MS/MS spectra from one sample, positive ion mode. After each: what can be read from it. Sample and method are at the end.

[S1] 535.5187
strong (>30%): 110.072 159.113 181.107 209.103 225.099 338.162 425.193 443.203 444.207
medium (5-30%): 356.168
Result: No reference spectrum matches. Formula: undetermined. Fragments with one fitting formula: 159.113 C7H15N2O2+, 110.072 C5H8N3+. Observed at 3.4 min.

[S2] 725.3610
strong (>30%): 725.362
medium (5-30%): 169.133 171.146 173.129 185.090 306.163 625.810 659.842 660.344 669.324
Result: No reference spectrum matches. Formula: undetermined. Fragments with one fitting formula: 173.129 C8H17N2O2+, 169.133 C9H17N2O+. Observed at 3.4 min.

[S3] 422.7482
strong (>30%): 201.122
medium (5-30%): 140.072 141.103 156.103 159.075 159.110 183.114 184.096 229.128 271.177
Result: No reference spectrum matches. Formula: undetermined. Fragments with one fitting formula: 141.103 C7H13N2O+. Observed at 3.4 min.

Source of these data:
Species: Mus musculus
Acquired on: impact
Extract: methanol-water (1:1)
Material: caecum tissue
Method: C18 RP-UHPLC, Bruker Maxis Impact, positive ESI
Health: colorectal cancer
Title: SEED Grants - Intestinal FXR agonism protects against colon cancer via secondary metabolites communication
